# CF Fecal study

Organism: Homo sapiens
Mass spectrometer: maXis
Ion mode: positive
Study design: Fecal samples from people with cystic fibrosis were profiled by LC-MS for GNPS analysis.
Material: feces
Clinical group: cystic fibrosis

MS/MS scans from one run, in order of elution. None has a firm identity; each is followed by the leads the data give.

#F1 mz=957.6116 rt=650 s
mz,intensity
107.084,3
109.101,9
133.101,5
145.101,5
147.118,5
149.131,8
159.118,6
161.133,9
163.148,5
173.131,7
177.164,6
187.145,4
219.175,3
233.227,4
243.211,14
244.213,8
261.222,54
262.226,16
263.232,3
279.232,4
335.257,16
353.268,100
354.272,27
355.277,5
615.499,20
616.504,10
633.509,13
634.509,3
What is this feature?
Precursor loses C12H20O10 to 633.509. Small ions: 163.148 C12H19+, 161.133 C12H17+, 147.118 C11H15+, 133.101 C10H13+, 109.101 C8H13+.

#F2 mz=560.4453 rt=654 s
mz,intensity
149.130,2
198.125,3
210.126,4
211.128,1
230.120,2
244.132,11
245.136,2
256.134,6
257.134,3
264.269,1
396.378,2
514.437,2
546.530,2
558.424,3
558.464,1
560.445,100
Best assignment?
Tentative formulas, best first: C33H58N3O4+ (score 0.08, explains 75%). Precursor loses CH2O2 to 514.437.

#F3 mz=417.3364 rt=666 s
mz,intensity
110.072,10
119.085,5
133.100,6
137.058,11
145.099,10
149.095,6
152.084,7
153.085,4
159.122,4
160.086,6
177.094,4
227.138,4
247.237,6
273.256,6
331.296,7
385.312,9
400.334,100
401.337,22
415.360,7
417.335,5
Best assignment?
C27H45O3+; most likely C27H44O3 as [M+H]+. No structure assigned. Likely class: Steroids and steroid derivatives. (p = 0.81).
Peak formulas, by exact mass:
- 417.335: C27H45O3+ (precursor)
- 400.334: C27H44O2+•
- 385.312: C26H41O2+
- 273.256: C20H33+
- 133.100: C10H13+
- 119.085: C9H11+
Candidates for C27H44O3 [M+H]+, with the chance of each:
- Tacalcitol, C=C1C(=CC=C2CCCC3(C)C2CCC3C(C)CCC(O)C(C)C)CC(O)CC1O, p=0.31
- Secalciferol, C=C1CCC(O)CC1=CC=C1CCCC2(C)C1CCC2C(C)CCC(O)C(C)(C)O, p=0.20
- Paricalcitol, CC(C=CC(C)C(C)(C)O)C1CCC2C(=CC=C3CC(O)CC(O)C3)CCCC21C, p=0.08
- 1alpha,25-Dihydroxy-previtamin D3, CC1=C(C=CC2=CCCC3(C)C2CCC3C(C)CCCC(C)(C)O)CC(O)CC1O, p=0.07
- C=C1CCC(O)(OO)CC1=CC=C1CCCC2(C)C1CCC2C(C)CCCC(C)C, p=0.06
- not listed, p=0.28

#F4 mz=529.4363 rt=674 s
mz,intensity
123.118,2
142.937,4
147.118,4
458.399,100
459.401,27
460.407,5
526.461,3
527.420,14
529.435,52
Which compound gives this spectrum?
Tentative formulas, best first: C33H57N2O3+ (score 0.38, explains 55%).

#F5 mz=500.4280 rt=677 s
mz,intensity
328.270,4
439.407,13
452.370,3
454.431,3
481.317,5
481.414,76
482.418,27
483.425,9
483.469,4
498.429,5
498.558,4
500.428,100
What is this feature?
Tentative formulas, best first: C29H58NO5+ (score 0.69, explains 40%). Top candidate: [M+H]+ of C29H57NO5.

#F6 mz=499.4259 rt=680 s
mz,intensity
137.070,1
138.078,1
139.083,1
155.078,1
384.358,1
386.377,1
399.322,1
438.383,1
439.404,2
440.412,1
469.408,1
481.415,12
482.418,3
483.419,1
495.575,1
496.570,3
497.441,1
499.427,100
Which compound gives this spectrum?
Tentative formulas, best first: C32H55N2O2+ (score 0.92, explains 49%). Top candidate: [M+H]+ of C32H54N2O2. Assuming C32H55N2O2+: assigned ions: 481.415 C32H53N2O+, 439.404 C30H51N2+, 386.377 C27H48N+, 137.070 C7H9N2O+. Precursor loses H2O to 481.415, C2H4O2 to 439.404.

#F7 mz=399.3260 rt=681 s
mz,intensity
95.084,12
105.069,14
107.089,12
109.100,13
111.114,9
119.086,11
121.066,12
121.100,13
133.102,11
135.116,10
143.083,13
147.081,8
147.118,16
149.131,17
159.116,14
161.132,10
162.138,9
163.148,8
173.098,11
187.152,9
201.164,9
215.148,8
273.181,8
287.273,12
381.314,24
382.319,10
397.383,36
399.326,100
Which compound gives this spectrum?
Best ion formula, uncertain: C27H43O2+.

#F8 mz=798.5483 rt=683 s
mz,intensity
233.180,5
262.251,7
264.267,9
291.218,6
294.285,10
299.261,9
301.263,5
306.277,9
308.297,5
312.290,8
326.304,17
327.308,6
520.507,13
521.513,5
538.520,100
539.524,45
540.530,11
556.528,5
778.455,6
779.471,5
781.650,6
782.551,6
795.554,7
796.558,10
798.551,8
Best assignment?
Tentatively the lipid PI-Cer 34:0;O3 (C40H80NO12P, [M+H]+). (p = 0.58).
Peak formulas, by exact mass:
- 798.551: C40H81NO12P+ (precursor)
- 556.528: C34H70NO4+
- 538.520: C34H68NO3+
- 520.507: C34H66NO2+
- 326.304: C20H40NO2+
- 312.290: C19H38NO2+
- 308.297: C20H38NO+
- 291.218: C15H31O5+
- 264.267: C18H34N+
- 262.251: C18H32N+

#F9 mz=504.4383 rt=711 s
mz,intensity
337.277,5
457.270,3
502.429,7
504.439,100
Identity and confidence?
Composition C30H59NNaO3+; not identified further. This ion alone may not settle the call.

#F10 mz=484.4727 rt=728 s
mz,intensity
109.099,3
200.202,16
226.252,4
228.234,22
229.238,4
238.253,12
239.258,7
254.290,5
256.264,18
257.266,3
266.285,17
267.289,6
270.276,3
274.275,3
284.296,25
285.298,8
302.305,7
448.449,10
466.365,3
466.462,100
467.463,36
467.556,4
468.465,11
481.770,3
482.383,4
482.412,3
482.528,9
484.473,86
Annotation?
Tentatively the lipid Cer 30:0;O2 (C30H61NO3, [M+H]+). (p = 0.58).
Peak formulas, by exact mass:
- 484.473: C30H62NO3+ (precursor)
- 466.462: C30H60NO2+
- 448.449: C30H58NO+
- 302.305: C18H40NO2+
- 284.296: C18H38NO+
- 266.285: C18H36N+
- 256.264: C16H34NO+
- 238.253: C16H32N+
- 228.234: C14H30NO+
- 226.252: C15H32N+
- 200.202: C12H26NO+

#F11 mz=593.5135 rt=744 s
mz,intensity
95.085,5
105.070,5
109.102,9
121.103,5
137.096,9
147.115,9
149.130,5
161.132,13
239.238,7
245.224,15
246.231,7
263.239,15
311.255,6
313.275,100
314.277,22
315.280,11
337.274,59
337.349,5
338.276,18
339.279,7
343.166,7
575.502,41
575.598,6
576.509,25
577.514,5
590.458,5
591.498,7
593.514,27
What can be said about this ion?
Best ion formula, uncertain: C37H69O5+.
Peak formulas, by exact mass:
- 593.514: C37H69O5+ (precursor)
- 576.509: C37H68O4+•
- 575.502: C37H67O4+
- 337.274: C21H37O3+
- 313.275: C19H37O3+
- 239.238: C16H31O+
- 161.132: C12H17+
- 137.096: C9H13O+
- 109.102: C8H13+
- 105.070: C8H9+
- 95.085: C7H11+

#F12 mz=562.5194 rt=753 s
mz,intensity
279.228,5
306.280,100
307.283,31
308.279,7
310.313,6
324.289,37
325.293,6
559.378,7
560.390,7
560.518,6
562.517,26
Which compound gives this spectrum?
C36H68NO3+; most likely C36H67NO3 as [M+H]+. No structure assigned. (p = 0.71).
Peak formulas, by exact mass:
- 562.517: C36H68NO3+ (precursor)
- 324.289: C20H38NO2+
- 306.280: C20H36NO+
Candidates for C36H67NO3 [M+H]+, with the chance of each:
- CCCCCC=CCC=CCCCCCCCC(=O)NCCOC(=O)CCCCCCCCCCCCCCC (in silico), p=0.09
- 2-(hexadecanoylamino)ethyl (9Z,12Z)-octadeca-9,12-dienoate, CCCCCC=CCC=CCCCCCCCC(=O)OCCNC(=O)CCCCCCCCCCCCCCC, p=0.08
- N-hexadecanoyl-N-(2-hydroxyethyl)octadeca-9,12-dienamide, CCCCCC=CCC=CCCCCCCCC(=O)N(CCO)C(=O)CCCCCCCCCCCCCCC, p=0.04
- not listed, p=0.79

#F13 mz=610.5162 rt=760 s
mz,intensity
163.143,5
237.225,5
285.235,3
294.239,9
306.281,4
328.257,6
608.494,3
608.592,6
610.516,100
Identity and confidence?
Composition C38H69NNaO3+; not identified further. This ion alone may not settle the call.

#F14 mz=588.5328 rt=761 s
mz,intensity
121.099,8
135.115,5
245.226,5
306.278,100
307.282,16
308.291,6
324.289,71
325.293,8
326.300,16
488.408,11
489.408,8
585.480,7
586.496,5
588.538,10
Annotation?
C38H70NO3+; most likely C38H69NO3 as [M+H]+. No structure assigned. (p = 0.86).
Peak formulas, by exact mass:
- 588.538: C38H70NO3+ (precursor)
- 488.408: C31H54NO3+
- 324.289: C20H38NO2+
- 306.278: C20H36NO+
- 245.226: C18H29+
Candidates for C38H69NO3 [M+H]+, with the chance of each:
- CCCCCC=CCC=CCCCCCCCC(=O)NCCOC(=O)CCCCCCCC=CCCCCCCCC (in silico), p=0.14
- not listed, p=0.86

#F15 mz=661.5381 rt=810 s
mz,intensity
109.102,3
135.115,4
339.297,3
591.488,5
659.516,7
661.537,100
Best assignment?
Best ion formula, uncertain: C39H74NaO6+. This ion alone may not settle the call.
